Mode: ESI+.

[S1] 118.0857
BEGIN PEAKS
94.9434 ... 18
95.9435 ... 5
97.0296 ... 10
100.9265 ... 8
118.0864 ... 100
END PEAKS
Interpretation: Ion formula probably C5H12NO2+. Elutes at 6.0 min.

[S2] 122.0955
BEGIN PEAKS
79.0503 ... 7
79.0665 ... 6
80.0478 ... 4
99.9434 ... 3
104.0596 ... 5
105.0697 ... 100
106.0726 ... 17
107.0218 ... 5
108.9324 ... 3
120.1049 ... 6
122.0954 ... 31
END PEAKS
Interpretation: Ion formula C8H12N+; adduct and structure open. A better scan would help confirm this. Elutes at 6.5 min.
Peaks:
  m/z 122.0954 precursor
  m/z 105.0697 C8H9+ (loss of NH3)

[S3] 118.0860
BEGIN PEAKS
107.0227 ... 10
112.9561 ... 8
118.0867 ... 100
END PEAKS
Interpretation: Ion formula probably C5H12NO2+. A better scan would help confirm this. Elutes at 5.9 min.

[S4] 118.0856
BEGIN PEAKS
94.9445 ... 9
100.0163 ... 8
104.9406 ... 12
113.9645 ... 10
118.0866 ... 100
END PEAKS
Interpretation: Ion formula probably C5H12NO2+. Elutes at 5.9 min.

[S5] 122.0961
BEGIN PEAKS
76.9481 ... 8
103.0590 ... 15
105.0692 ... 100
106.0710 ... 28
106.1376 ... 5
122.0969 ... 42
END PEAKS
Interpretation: Ion formula C8H12N+; adduct and structure open. A better scan would help confirm this. Elutes at 5.9 min.
Peaks:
  m/z 122.0969 precursor
  m/z 105.0692 C8H9+ (loss of NH3)

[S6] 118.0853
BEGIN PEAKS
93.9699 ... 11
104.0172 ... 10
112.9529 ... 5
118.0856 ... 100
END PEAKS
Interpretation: Ion formula probably C5H12NO2+. A better scan would help confirm this. Elutes at 5.9 min.

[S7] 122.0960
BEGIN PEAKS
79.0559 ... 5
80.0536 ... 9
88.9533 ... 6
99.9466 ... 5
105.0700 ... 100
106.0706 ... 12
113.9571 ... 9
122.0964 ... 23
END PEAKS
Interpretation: Ion formula C8H12N+; adduct and structure open. A better scan would help confirm this. Elutes at 5.9 min.
Peaks:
  m/z 122.0964 precursor
  m/z 105.0700 C8H9+ (loss of NH3)

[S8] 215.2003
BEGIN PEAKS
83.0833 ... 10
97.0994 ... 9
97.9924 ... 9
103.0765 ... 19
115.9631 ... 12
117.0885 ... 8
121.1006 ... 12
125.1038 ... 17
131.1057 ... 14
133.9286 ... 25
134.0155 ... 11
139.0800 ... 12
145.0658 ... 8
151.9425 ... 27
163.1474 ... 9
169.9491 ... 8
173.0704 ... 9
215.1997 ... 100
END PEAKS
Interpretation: C13H27O2+; most likely C13H26O2 as [M+H]+. No structure assigned. Elutes at 6.3 min.

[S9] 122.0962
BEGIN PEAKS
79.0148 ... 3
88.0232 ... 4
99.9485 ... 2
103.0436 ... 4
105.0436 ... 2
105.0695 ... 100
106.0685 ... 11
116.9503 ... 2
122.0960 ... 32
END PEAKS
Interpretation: Ion formula C8H12N+; adduct and structure open. Class: Benzene and substituted derivatives. A better scan would help confirm this. Elutes at 5.5 min.
Peaks:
  m/z 122.0960 precursor
  m/z 105.0695 C8H9+ (loss of NH3)

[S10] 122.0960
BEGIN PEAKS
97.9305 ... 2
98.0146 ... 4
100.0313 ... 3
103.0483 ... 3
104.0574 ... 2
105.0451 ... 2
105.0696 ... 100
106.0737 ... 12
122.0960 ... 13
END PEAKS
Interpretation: Ion formula C8H12N+; adduct and structure open. Class: Benzene and substituted derivatives. A better scan would help confirm this. Elutes at 6.0 min.
Peaks:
  m/z 122.0960 precursor
  m/z 105.0696 C8H9+ (loss of NH3)

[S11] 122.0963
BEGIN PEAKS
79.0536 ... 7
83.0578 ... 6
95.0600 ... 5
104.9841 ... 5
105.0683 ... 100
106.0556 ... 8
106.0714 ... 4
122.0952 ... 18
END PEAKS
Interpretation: Ion formula probably C8H12N+. A better scan would help confirm this. Elutes at 5.8 min.

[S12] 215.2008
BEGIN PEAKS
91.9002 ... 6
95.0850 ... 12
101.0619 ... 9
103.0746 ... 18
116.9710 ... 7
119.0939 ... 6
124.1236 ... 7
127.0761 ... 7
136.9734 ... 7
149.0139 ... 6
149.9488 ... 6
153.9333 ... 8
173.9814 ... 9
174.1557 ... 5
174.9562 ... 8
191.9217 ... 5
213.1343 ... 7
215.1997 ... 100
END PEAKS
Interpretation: Ion formula probably C13H27O2+. Elutes at 6.3 min.

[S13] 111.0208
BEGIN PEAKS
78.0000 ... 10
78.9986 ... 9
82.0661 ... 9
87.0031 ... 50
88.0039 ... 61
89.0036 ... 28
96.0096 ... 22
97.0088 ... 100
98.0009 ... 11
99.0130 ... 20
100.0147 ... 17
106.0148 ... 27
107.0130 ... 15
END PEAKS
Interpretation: Ion formula probably C2H8O3P+. A better scan would help confirm this. Much of the strong signal is not assigned to this ion. Elutes at 5.6 min.

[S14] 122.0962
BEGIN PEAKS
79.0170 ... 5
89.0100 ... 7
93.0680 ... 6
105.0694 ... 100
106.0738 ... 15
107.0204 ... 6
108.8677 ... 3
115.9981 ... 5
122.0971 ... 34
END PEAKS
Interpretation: Ion formula C8H12N+; adduct and structure open. Class: Benzene and substituted derivatives. A better scan would help confirm this. Elutes at 5.9 min.
Peaks:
  m/z 122.0971 precursor
  m/z 105.0694 C8H9+ (loss of NH3)

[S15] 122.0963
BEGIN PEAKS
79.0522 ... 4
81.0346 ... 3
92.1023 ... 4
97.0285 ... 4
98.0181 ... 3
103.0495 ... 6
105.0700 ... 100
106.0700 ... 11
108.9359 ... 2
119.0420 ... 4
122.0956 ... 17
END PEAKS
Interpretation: Ion formula C8H12N+; adduct and structure open. Class: Benzene and substituted derivatives. A better scan would help confirm this. Elutes at 5.6 min.
Peaks:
  m/z 122.0956 precursor
  m/z 105.0700 C8H9+ (loss of NH3)

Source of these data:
Source given for the study: Homo sapiens
Acquired on: maXis
Method: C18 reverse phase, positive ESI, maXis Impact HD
Setting: anaerobic
Material: culture supernatant
Extract: SPE, 100% methanol elution
Medium: tryptic soy broth
Strain: Fusobacterium nucleatum CTI-01
Study: HMP cultures full set
Tags: bacteria, cultures, gut
Repository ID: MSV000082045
